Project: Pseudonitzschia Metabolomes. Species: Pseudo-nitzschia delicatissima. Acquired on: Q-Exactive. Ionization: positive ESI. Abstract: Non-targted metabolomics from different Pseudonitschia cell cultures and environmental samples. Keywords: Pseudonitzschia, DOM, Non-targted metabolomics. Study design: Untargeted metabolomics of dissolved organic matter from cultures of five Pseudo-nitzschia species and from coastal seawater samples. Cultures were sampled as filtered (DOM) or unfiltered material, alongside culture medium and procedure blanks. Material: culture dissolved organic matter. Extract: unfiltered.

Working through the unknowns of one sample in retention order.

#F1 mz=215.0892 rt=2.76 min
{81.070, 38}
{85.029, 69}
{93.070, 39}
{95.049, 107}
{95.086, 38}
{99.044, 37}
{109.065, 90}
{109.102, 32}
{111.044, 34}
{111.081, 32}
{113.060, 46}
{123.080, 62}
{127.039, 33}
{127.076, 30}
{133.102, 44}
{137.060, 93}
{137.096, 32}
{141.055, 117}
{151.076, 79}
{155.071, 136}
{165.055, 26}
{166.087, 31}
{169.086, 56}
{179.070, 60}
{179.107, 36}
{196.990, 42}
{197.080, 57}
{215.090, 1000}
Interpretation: Ion formula probably C8H16NaO5+. The call may need more than this one scan. (p = 0.73).
Peak formulas, by exact mass: 81.070 C6H9+; 85.029 C4H5O2+; 93.070 C7H9+; 95.049 C6H7O+; 95.086 C7H11+; 99.044 C5H7O2+; 109.065 C7H9O+; 111.044 C6H7O2+; 111.081 C7H11O+; 113.060 C6H9O2+; 123.080 C8H11O+; 127.039 C6H7O3+; 127.076 C7H11O2+; 137.060 C8H9O2+; 141.055 C7H9O3+; 155.071 C8H11O3+; 215.090 C8H16NaO5+ precursor

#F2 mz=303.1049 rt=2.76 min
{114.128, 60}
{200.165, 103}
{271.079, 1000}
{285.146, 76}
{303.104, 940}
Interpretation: Ion formula probably C11H20NaO8+. (p = 0.58).
Peak formulas, by exact mass: 271.079 C10H16NaO7+; 303.104 C11H20NaO8+ precursor

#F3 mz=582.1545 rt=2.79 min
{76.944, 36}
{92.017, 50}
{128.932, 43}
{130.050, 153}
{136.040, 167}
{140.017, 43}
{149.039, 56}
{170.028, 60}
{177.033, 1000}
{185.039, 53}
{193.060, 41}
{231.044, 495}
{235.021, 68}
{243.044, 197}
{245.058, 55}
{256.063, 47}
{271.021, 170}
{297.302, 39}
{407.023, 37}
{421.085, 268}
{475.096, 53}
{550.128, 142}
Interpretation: Mass differences fit CH4O to 550.128. By mass alone: 130.050 C5H8NO3+. Tentative formulas, best first: C28H28N3O9S+ (88% of fragment height).
